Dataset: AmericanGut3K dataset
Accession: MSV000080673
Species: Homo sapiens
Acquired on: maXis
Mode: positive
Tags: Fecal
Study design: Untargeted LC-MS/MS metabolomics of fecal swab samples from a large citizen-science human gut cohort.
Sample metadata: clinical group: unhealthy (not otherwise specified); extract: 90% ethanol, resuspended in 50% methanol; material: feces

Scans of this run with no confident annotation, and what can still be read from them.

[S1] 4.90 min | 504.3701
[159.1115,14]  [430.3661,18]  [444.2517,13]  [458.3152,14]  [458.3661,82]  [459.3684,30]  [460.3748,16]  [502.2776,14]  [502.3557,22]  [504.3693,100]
Ion formula probably C30H50NO5+. This scan alone may not settle the call.

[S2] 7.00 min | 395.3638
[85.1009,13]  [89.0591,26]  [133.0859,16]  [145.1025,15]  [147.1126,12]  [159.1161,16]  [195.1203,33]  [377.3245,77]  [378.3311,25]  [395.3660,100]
Small ions: 159.1161 C12H15+, 133.0859 C6H13O3+, 89.0591 C4H9O2+, 85.1009 C6H13+.

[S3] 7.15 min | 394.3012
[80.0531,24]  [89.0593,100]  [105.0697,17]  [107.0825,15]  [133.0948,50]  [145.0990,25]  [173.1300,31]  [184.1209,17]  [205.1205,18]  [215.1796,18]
Small ions: 105.0697 C8H9+, 89.0593 C4H9O2+.

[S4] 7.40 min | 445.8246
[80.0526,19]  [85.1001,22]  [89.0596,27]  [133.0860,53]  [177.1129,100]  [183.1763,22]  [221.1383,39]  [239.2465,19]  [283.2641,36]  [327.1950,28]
Small ions: 133.0860 C6H13O3+, 89.0596 C4H9O2+, 85.1001 C6H13+.

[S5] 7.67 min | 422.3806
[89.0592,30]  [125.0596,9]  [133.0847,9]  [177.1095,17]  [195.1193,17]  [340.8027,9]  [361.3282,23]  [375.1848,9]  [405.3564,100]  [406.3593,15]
Small ions: 125.0596 C7H9O2+, 89.0592 C4H9O2+.

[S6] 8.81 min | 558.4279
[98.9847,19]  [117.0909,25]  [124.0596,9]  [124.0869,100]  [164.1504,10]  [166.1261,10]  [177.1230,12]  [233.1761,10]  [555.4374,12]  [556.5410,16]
Small ions: 117.0909 C6H13O2+.

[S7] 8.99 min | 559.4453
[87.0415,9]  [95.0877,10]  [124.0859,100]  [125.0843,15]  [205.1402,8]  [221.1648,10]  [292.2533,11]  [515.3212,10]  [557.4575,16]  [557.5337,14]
Small ions: 124.0859 C6H10N3+.

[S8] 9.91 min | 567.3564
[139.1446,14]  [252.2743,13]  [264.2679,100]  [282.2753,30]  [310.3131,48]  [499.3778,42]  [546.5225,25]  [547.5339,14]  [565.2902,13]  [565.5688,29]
No annotation.
